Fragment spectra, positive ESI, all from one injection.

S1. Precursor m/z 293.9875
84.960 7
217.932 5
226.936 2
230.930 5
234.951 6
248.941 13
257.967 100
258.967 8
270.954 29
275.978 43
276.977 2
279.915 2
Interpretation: Likely inorganic or metal-containing ion. tR 115 s.

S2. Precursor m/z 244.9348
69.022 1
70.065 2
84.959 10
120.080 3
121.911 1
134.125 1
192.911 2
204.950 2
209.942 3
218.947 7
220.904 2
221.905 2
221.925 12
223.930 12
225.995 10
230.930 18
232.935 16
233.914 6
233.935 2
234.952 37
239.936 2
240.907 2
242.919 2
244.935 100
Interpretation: Likely inorganic or metal-containing ion. tR 116 s.

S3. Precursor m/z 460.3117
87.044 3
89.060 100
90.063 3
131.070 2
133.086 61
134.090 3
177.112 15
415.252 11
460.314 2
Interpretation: C20H46NO10+; most likely C20H42O10 as [M+NH4]+. No structure assigned. Class: Organooxygen compounds. tR 116 s.
Possible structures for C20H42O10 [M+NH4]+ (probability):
PEG-10EO, CCOCCOCCOCCOCCOCCOCCOCCOCCOCCO: 0.33
other: 0.67
Peaks:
460.314 precursor
415.252 C18H39O10+ (loss of C2H7N)
177.112 C8H17O4+
133.086 C6H13O3+
89.060 C4H9O2+

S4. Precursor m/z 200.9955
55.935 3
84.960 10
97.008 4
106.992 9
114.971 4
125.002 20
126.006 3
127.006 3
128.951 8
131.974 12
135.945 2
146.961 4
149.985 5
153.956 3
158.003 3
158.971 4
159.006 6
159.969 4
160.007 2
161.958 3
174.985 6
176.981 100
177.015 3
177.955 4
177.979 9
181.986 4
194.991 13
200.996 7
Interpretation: Likely inorganic or metal-containing ion. tR 117 s.

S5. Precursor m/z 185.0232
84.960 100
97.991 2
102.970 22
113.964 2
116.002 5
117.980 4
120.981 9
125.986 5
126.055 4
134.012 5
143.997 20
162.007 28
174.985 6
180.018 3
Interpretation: Probably not a sample metabolite as such: calcium adduct ion, CaC5H9N2O3+. tR 118 s.

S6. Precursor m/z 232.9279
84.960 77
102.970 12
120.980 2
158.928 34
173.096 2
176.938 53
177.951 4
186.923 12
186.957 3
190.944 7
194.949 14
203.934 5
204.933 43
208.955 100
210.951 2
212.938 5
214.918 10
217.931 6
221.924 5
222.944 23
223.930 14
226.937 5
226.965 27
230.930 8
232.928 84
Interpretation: Likely inorganic or metal-containing ion. tR 118 s.

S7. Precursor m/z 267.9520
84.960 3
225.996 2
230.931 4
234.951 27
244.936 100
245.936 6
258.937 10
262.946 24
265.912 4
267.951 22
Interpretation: Likely inorganic or metal-containing ion. tR 118 s.

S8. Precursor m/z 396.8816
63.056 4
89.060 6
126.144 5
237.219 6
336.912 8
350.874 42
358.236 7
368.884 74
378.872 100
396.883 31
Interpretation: Likely inorganic or metal-containing ion. tR 119 s.

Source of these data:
MS platform: Q Exactive
Study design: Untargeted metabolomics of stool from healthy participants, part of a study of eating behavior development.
Method: C18 RP-UHPLC, Q Exactive, positive mode
Run type: blank
Project: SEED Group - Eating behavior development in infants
Tags: Metabolomics
